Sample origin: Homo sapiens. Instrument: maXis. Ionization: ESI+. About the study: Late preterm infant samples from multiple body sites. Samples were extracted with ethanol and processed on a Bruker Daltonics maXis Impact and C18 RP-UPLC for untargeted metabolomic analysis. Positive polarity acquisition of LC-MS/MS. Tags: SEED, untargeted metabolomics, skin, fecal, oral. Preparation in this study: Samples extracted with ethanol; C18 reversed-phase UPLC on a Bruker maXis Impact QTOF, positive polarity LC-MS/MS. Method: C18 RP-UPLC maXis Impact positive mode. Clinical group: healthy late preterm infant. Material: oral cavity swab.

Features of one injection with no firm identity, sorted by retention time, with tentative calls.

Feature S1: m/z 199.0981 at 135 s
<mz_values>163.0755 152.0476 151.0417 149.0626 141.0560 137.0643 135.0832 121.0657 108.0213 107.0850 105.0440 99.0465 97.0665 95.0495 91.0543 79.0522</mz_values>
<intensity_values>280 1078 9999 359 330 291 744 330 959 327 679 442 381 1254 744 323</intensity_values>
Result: Tentative formulas, best first: C11H11N4+ (score 0.39, explains 51%).

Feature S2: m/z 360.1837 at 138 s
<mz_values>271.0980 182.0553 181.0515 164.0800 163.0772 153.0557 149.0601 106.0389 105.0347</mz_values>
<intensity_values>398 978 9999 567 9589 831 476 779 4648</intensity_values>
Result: Tentatively Di(propylene glycol) dibenzoate, CC(COCC(C)OC(=O)c1ccccc1)OC(=O)c1ccccc1 (C20H22O5, [M+NH4]+).
Peak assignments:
  105.0347 C7H5O+
  149.0601 C9H9O2+
  153.0557 C8H9O3+
  163.0772 C10H11O2+
  181.0515 C9H9O4+
Ranked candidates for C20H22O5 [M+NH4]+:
  Di(propylene glycol) dibenzoate, CC(COCC(C)OC(=O)c1ccccc1)OC(=O)c1ccccc1 0.58
  2-(2-benzoyloxypropoxy)propyl benzoate, CC(COC(=O)c1ccccc1)OCC(C)OC(=O)c1ccccc1 0.14
  2-(1-benzoyloxypropan-2-yloxy)propyl benzoate, CC(COC(=O)c1ccccc1)OC(C)COC(=O)c1ccccc1 0.06
  3-(3-benzoyloxypropoxy)propyl benzoate, O=C(OCCCOCCCOC(=O)c1ccccc1)c1ccccc1 0.04
  none of these 0.18

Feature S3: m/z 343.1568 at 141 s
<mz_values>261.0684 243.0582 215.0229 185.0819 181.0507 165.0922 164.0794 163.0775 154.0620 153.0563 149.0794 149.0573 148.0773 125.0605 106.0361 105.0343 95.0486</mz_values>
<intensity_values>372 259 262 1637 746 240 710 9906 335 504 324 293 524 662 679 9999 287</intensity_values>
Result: [M+H]+ of C20H22O5; probably Di(propylene glycol) dibenzoate, CC(COCC(C)OC(=O)c1ccccc1)OC(=O)c1ccccc1 or a near isomer.
Peak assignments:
  105.0343 C7H5O+
  125.0605 C7H9O2+
  153.0563 C8H9O3+
  163.0775 C10H11O2+
  181.0507 C9H9O4+
  185.0819 C9H13O4+
Ranked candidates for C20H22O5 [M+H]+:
  Di(propylene glycol) dibenzoate, CC(COCC(C)OC(=O)c1ccccc1)OC(=O)c1ccccc1 0.40
  2-(2-benzoyloxypropoxy)propyl benzoate, CC(COC(=O)c1ccccc1)OCC(C)OC(=O)c1ccccc1 0.19
  3-(3-benzoyloxypropoxy)propyl benzoate, O=C(OCCCOCCCOC(=O)c1ccccc1)c1ccccc1 0.09
  2-(1-benzoyloxypropan-2-yloxy)propyl benzoate, CC(COC(=O)c1ccccc1)OC(C)COC(=O)c1ccccc1 0.07
  none of these 0.25

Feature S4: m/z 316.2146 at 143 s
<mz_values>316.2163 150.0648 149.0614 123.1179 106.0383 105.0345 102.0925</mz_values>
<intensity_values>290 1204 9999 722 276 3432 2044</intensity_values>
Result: C16H30NO5+; most likely C16H29NO5 as [M+H]+. No structure assigned. A better scan would help confirm this.
Peak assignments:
  102.0925 C5H12NO+
  105.0345 C7H5O+
  123.1179 C9H15+
  149.0614 C9H9O2+
Ranked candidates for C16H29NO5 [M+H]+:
  COC(=O)CCC(=O)OCCN1C(C)(C)CC(O)CC1(C)C 0.09
  CC1(C)CC(OC(=O)CCCC(=O)O)CC(C)(C)N1CCO (in silico) 0.03
  none of these 0.88

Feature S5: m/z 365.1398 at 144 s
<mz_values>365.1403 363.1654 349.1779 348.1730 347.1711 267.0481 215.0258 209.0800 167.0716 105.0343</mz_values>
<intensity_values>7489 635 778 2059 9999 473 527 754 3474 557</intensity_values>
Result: Ion formula probably C20H22NaO5+. This ion alone may not settle the call.

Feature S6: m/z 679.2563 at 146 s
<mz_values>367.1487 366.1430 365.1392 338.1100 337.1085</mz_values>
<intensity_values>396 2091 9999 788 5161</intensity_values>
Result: Tentative formulas, best first: C40H39O10+ (score 0.16, explains 100%).

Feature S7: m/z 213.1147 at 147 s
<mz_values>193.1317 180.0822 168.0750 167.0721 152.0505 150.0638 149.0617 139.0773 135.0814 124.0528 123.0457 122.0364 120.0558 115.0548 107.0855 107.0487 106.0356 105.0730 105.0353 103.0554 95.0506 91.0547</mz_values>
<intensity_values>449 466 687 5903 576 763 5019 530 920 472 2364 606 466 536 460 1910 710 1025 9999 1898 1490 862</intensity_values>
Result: C11H17O4+; most likely C11H16O4 as [M+H]+. No structure assigned. A better scan would help confirm this.
Peak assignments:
  91.0547 C7H7+
  95.0506 C6H7O+
  103.0554 C8H7+
  105.0353 C7H5O+
  107.0487 C7H7O+
  107.0855 C8H11+
  115.0548 C9H7+
  123.0457 C7H7O2+
  135.0814 C9H11O+
  139.0773 C8H11O2+
  149.0617 C9H9O2+
  167.0721 C9H11O3+
Ranked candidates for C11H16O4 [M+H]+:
  4-(3-hydroxypropyl)-2,6-dimethoxyphenol, COc1cc(CCCO)cc(OC)c1O 0.09
  2-[2-hydroxyethoxy(phenyl)methoxy]ethanol, OCCOC(OCCO)c1ccccc1 0.03
  none of these 0.88

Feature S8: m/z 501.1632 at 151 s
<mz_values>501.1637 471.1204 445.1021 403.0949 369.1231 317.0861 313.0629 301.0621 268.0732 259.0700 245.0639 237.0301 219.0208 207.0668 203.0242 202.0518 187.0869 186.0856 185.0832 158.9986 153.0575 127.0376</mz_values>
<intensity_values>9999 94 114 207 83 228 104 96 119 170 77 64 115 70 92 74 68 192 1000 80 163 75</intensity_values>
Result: [M+Na]+ of C20H30O13; a weak lead is Kelampayoside A, COc1cc(OC2OC(COC3OCC(O)(CO)C3O)C(O)C(O)C2O)cc(OC)c1OC or something close to it.
Peak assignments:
  185.0832 C9H13O4+
  207.0668 C11H11O4+
  369.1231 C17H21O9+
  501.1637 C20H30NaO13+ precursor

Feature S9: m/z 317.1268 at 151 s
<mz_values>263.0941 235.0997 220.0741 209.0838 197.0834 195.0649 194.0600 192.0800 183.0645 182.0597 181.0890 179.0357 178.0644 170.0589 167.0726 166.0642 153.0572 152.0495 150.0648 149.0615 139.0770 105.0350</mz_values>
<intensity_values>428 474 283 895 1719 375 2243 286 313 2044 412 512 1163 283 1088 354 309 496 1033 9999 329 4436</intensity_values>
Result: Likely Diethylene glycol dibenzoate, O=C(OCCOCCOC(=O)c1ccccc1)c1ccccc1 (C18H18O5, [M+H]+). What was isolated is the M+2 isotope of that ion.

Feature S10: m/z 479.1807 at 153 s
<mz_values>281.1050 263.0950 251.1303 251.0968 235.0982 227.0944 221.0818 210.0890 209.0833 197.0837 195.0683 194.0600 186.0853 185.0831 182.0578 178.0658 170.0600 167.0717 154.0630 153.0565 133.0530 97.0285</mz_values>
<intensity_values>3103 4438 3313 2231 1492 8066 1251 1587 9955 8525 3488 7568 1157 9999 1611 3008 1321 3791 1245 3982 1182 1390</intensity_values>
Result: [M+H]+ of C20H30O13; probably Kelampayoside A, COc1cc(OC2OC(COC3OCC(O)(CO)C3O)C(O)C(O)C2O)cc(OC)c1OC or a near isomer.
Peak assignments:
  97.0285 C5H5O2+
  153.0565 C8H9O3+
  167.0717 C9H11O3+
  185.0831 C9H13O4+
  209.0833 C11H13O4+
  221.0818 C12H13O4+
  227.0944 C11H15O5+
  235.0982 C13H15O4+
  251.1303 C14H19O4+
  263.0950 C14H15O5+
  281.1050 C14H17O6+
Ranked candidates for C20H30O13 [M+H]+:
  Kelampayoside A, COc1cc(OC2OC(COC3OCC(O)(CO)C3O)C(O)C(O)C2O)cc(OC)c1OC 0.23
  COc1cc(OC2OC(COC3OCC(O)C(O)C3O)C(O)C(O)C2O)cc(OC)c1OC 0.03
  none of these 0.74

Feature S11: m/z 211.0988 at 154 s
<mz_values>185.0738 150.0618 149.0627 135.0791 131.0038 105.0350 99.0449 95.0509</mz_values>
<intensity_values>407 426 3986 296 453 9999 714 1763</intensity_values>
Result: Likely 2-(2-Hydroxyethoxy)ethyl benzoate, O=C(OCCOCCO)c1ccccc1 (C11H14O4, [M+H]+).
Peak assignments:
  95.0509 C6H7O+
  99.0449 C5H7O2+
  105.0350 C7H5O+ benzoyl
Ranked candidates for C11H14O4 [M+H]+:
  2-(2-Hydroxyethoxy)ethyl benzoate, O=C(OCCOCCO)c1ccccc1 0.74
  none of these 0.26

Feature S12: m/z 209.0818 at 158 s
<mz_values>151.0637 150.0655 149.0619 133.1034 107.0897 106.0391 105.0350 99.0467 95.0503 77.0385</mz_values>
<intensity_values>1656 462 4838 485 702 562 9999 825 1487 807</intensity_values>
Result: C11H13O4+; most likely C11H12O4 as [M+H]+. No structure assigned.
Peak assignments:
  77.0385 C6H5+
  95.0503 C6H7O+
  105.0350 C7H5O+
  149.0619 C9H9O2+

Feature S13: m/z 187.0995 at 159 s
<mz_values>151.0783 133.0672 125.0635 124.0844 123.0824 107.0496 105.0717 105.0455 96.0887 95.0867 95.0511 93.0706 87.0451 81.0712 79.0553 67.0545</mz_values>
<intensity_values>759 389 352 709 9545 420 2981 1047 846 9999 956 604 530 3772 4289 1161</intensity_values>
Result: Precursor loses CH2O2 + H2O to 123.0824. Low-mass fragments fit 123.0824 C8H11O+, 95.0867 C7H11+, 95.0511 C6H7O+, 93.0706 C7H9+, 87.0451 C4H7O2+, 81.0712 C6H9+, 79.0553 C6H7+.

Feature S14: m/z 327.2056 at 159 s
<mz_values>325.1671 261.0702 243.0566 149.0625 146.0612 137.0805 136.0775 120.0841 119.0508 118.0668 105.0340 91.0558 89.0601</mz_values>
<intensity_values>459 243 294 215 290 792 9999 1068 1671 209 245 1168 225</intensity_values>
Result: Ion formula probably C14H31O8+. A better scan would help confirm this. Some main peaks are unassigned, so the spectrum may be mixed.

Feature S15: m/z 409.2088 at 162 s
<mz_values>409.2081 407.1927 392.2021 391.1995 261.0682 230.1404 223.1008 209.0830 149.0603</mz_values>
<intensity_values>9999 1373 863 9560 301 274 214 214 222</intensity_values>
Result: Tentative formulas, best first: C19H29N4O6+ (score 0.38, explains 93%). Precursor loses H2O to 391.1995.
